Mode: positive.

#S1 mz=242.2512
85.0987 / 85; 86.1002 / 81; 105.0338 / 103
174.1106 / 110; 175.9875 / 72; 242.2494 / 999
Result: Best ion formula, uncertain: C15H32NO+. This scan alone may not settle the call. Elutes at 7.4 min.

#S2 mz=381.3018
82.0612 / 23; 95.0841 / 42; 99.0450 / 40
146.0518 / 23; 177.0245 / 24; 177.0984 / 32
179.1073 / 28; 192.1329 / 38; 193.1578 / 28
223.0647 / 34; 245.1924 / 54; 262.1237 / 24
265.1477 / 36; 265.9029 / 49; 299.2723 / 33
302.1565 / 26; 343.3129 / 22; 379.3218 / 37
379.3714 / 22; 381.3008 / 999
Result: Ion formula C21H42NaO4+; adduct and structure open. This ion alone may not settle the call. Elutes at 7.4 min.

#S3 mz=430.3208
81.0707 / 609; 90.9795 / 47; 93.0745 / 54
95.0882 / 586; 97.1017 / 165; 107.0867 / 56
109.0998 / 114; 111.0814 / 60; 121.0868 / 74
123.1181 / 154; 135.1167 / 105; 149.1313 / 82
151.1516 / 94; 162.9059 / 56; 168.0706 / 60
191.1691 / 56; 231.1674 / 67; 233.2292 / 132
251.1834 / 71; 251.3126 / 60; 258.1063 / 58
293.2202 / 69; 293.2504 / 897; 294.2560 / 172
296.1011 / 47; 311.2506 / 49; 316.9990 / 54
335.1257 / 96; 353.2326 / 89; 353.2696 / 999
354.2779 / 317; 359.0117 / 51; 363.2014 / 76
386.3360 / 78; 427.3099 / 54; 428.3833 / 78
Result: Best ion formula, uncertain: C23H44NO6+. This ion alone may not settle the call. Elutes at 7.4 min.
Peak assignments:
  81.0707: C6H9+
  97.1017: C7H13+
  107.0867: C8H11+
  111.0814: C7H11O+
  121.0868: C5H13O3+
  123.1181: C9H15+
  135.1167: C10H15+
  149.1313: C11H17+
  233.2292: C17H29+
  293.2504: C19H33O2+
  353.2326: C20H33O5+ (loss of C3H11NO)
  353.2696: C21H37O4+ (loss of C2H7NO2)

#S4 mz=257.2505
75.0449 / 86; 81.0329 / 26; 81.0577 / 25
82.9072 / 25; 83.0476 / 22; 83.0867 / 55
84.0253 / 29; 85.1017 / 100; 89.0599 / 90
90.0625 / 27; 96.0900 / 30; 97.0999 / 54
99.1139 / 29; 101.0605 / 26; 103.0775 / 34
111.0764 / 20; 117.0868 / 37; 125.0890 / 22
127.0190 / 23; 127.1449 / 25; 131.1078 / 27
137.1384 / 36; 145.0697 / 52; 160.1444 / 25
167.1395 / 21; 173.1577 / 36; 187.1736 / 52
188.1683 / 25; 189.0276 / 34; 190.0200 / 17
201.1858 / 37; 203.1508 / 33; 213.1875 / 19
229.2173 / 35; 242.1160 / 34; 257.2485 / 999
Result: Best ion formula, uncertain: C16H33O2+. Elutes at 7.4 min.

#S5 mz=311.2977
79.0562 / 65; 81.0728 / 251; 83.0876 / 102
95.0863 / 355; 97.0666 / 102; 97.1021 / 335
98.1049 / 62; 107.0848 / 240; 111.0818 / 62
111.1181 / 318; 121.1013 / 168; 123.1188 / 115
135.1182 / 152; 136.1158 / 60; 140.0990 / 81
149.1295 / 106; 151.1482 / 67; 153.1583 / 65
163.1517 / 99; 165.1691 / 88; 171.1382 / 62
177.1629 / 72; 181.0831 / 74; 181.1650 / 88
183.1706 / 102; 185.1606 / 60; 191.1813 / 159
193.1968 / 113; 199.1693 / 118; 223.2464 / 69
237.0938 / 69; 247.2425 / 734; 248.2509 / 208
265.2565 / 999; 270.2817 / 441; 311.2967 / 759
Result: C20H39O2+; most likely C20H38O2 as [M+H]+. No structure assigned. Class: Fatty Acyls. Elutes at 7.5 min.
Peak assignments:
  79.0562: C6H7+
  83.0876: C6H11+
  95.0863: C7H11+
  97.0666: C6H9O+
  97.1021: C7H13+
  107.0848: C8H11+
  111.0818: C7H11O+
  111.1181: C8H15+
  121.1013: C9H13+
  123.1188: C9H15+
  135.1182: C10H15+
  151.1482: C11H19+
  171.1382: C10H19O2+
  193.1968: C14H25+
  199.1693: C12H23O2+
  247.2425: C18H31+ (loss of C2H8O2)
  265.2565: C18H33O+ (loss of C2H6O)
  311.2967: C20H39O2+ precursor

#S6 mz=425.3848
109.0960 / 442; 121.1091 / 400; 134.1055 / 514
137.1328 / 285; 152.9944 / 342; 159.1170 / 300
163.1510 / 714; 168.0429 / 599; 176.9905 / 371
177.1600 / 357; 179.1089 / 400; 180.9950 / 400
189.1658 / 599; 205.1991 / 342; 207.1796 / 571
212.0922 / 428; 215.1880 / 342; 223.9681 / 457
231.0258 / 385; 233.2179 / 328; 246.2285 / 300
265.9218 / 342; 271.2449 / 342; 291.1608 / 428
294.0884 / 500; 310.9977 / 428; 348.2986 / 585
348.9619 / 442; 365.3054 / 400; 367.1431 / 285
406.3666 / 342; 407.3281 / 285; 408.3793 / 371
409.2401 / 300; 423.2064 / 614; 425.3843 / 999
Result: Best ion formula, uncertain: C30H49O+. This scan alone may not settle the call. Some main peaks are unassigned, so the spectrum may be mixed. Elutes at 7.5 min.

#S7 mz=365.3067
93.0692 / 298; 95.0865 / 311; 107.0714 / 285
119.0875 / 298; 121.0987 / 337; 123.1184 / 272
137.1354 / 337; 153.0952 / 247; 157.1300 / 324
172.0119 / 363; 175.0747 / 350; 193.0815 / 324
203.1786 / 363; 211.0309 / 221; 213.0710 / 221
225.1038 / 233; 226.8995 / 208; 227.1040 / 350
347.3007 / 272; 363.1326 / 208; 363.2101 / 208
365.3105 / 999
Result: Best ion formula, uncertain: C23H41O3+. Elutes at 7.5 min.

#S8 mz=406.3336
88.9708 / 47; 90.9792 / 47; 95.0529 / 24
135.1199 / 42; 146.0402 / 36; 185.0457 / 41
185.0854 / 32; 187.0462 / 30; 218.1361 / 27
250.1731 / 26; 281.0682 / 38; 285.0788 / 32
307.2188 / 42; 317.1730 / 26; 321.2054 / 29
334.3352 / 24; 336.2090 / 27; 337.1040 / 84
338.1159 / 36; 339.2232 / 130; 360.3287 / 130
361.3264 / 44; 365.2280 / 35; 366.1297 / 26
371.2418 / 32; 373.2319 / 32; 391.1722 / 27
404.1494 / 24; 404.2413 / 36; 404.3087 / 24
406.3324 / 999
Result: Best ion formula, uncertain: C25H44NO3+. Elutes at 7.6 min.

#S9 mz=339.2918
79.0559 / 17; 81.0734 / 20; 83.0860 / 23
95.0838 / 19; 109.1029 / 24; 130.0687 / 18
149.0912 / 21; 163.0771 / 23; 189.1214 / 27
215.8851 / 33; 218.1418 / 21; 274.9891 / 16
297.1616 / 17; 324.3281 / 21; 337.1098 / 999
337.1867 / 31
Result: Best ion formula, uncertain: C21H39O3+. This scan alone may not settle the call. Some main peaks are unassigned, so the spectrum may be mixed. Elutes at 7.6 min.

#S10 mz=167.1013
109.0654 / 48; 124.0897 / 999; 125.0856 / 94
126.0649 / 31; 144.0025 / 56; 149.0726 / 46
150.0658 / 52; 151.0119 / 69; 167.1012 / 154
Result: Ion formula C8H12N3O+; adduct and structure open. What was isolated is the M+1 isotope of that ion. Elutes at 7.6 min.

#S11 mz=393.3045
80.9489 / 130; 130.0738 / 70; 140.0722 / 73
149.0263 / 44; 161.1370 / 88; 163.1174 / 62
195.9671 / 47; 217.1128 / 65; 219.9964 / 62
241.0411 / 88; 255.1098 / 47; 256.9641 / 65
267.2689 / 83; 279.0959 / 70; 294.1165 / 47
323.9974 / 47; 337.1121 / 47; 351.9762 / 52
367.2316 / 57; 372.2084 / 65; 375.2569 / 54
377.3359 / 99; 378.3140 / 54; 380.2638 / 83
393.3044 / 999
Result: Best ion formula, uncertain: C24H41O4+. This scan alone may not settle the call. Elutes at 7.6 min.

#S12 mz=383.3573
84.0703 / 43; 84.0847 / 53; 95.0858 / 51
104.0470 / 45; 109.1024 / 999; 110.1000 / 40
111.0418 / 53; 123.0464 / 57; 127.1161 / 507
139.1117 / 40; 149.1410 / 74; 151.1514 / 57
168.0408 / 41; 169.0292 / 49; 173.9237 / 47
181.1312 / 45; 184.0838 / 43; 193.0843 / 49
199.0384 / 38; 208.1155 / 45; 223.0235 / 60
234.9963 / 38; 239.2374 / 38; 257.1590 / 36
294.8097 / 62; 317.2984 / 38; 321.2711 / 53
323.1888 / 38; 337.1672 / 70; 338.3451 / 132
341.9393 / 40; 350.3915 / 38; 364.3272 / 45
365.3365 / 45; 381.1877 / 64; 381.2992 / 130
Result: Ion formula C24H47O3+; adduct and structure open. This scan alone may not settle the call. Elutes at 7.7 min.
Peak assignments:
  95.0858: C7H11+
  109.1024: C8H13+

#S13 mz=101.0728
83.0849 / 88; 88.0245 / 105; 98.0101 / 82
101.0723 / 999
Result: Best ion formula, uncertain: C4H9N2O+. Elutes at 7.7 min.

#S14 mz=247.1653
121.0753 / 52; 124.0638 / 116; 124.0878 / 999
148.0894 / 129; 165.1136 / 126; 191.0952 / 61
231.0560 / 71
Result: Best ion formula, uncertain: C12H19N6+. This scan alone may not settle the call. Elutes at 7.7 min.
Peak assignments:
  121.0753: C7H9N2+
  124.0878: C6H10N3+
  148.0894: C8H10N3+ (loss of C4H9N3)
  165.1136: C8H13N4+ (loss of C4H6N2)

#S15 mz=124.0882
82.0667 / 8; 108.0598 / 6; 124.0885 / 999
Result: C6H10N3+; most likely C6H9N3 as [M+H]+. No structure assigned. This scan alone may not settle the call. Elutes at 7.8 min.
Peak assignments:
  82.0667: C5H8N+ (loss of CH2N2)
  124.0885: C6H10N3+ precursor
Ranked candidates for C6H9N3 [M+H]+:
  0.27 2-amino-4,6-dimethylpyrimidine, Cc1cc(C)nc(N)n1
  0.04 benzene-1,3,5-triamine, Nc1cc(N)cc(N)c1
  0.69 none of these

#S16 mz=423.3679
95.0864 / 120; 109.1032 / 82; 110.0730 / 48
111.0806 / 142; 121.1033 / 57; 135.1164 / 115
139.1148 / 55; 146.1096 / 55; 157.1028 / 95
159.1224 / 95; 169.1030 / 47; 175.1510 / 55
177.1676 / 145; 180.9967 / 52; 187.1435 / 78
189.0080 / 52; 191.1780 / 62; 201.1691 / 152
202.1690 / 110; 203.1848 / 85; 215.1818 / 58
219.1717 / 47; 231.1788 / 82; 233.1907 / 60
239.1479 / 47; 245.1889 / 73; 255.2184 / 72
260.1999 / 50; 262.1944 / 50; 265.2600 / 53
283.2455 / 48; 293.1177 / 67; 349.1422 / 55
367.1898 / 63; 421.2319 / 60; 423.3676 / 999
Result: Best ion formula, uncertain: C30H47O+. This scan alone may not settle the call. Elutes at 7.8 min.

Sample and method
Organism or sample type: Homo sapiens
Acquired on: impact
Material: feces
Time: day 12
Clinical group: healthy
Method: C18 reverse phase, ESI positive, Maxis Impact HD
Extract: ethanol-water (9:1)
Data set: Malawi Legume Study
